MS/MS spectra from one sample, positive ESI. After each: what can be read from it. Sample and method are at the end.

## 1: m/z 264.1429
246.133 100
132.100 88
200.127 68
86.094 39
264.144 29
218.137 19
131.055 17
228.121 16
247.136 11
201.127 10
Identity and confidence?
The ion is C11H22NO6+. This scan alone may not settle the call. tR 31 s.

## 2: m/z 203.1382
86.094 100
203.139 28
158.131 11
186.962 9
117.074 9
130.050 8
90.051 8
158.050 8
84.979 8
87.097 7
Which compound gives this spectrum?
C9H19N2O3+; most likely C9H18N2O3 as [M+H]+. No structure assigned. Some main peaks are unassigned, so the spectrum may be mixed. tR 33 s.

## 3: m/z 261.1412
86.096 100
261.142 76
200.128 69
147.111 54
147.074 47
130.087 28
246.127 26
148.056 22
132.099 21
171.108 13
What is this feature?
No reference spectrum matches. No formula scored well. Losses from the precursor: C5H7NO3 to 132.099. Fragments with one fitting formula: 86.096 C5H12N+. Possible markers: 86.096 (leucine or isoleucine immonium). tR 35 s.

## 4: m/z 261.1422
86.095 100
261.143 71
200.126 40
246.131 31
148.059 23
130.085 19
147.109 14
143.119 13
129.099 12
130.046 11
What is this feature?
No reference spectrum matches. No formula scored well. Losses from the precursor: C5H8O4 to 129.099. Fragments with one fitting formula: 86.095 C5H12N+. Possible markers: 86.095 (leucine or isoleucine immonium). tR 36 s.

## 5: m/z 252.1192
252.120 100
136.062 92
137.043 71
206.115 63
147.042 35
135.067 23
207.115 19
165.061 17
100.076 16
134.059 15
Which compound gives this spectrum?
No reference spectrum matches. No formula scored well. Fragments with one fitting formula: 100.076 C5H10NO+. tR 38 s.

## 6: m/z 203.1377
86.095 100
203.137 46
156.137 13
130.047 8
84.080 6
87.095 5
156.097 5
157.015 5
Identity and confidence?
The ion is C9H19N2O3+. This scan alone may not settle the call. tR 40 s.

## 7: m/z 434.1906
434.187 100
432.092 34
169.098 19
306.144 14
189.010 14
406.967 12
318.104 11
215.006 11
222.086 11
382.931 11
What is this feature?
Best ion formula, uncertain: C25H28N3O2S+. This scan alone may not settle the call. tR 40 s.

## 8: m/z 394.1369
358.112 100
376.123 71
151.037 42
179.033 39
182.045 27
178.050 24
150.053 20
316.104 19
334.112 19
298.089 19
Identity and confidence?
C15H24NO11+; most likely C15H23NO11 as [M+H]+. No structure assigned. This scan alone may not settle the call. tR 41 s.
Ranked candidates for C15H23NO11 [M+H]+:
- 0.17 CC(=O)NC1C(O)CC(O)(C(=O)O)OC1C(OC(C)=O)C(O)COC(C)=O
- 0.07 CC(=O)NC1C(O)CC(O)(C(=O)O)OC1C(O)C(COC(C)=O)OC(C)=O
- 0.03 CC(=O)NC(C(O)CC(=O)C(=O)O)C(O)C(OC(C)=O)C(O)COC(C)=O
- 0.73 other
Assigned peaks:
- 376.123 = C15H22NO10+
- 358.112 = C15H20NO9+
- 334.112 = C13H20NO9+
- 182.045 = C8H8NO4+
- 179.033 = C9H7O4+
- 178.050 = C9H8NO3+

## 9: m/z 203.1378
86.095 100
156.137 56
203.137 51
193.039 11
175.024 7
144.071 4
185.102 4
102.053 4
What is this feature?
The ion is C9H19N2O3+. This scan alone may not settle the call. tR 42 s.

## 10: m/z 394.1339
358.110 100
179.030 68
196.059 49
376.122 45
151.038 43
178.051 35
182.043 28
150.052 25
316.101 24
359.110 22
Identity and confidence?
C15H24NO11+; most likely C15H23NO11 as [M+H]+. No structure assigned. tR 42 s.
Ranked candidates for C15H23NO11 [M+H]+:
- 0.09 CC(=O)NC1C(O)CC(O)(C(=O)O)OC1C(OC(C)=O)C(O)COC(C)=O
- 0.07 CC(=O)NC1C(O)CC(O)(C(=O)O)OC1C(O)C(COC(C)=O)OC(C)=O
- 0.04 CC(=O)NC(C(O)CC(=O)C(=O)O)C(O)C(OC(C)=O)C(O)COC(C)=O
- 0.80 other
Assigned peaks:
- 376.122 = C15H22NO10+
- 316.101 = C13H18NO8+
- 178.051 = C9H8NO3+
- 151.038 = C8H7O3+

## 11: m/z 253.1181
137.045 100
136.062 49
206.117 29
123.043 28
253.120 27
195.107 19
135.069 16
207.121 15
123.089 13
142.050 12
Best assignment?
Best ion formula, uncertain: C12H17N2O4+. tR 42 s.

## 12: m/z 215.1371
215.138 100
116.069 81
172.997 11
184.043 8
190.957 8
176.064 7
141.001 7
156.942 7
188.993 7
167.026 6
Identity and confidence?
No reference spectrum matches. No formula scored well. Fragments with one fitting formula: 116.069 C5H10NO2+. tR 43 s.

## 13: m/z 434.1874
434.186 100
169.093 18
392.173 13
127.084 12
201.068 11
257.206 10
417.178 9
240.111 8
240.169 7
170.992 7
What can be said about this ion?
Best ion formula, uncertain: C25H28N3O2S+. This scan alone may not settle the call. tR 43 s.

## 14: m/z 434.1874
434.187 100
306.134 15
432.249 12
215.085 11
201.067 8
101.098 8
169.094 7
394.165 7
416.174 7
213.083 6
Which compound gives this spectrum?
Best ion formula, uncertain: C25H28N3O2S+. This scan alone may not settle the call. tR 44 s.

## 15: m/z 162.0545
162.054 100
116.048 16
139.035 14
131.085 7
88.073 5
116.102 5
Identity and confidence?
C9H8NO2+; most likely C9H7NO2 as [M+H]+. No structure assigned. tR 44 s.

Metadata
Organism or sample type: Homo sapiens
MS platform: maXis
Study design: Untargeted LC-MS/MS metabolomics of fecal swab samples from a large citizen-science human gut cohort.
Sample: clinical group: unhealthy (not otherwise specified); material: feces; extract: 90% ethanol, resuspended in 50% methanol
Dataset: AmericanGut3K dataset
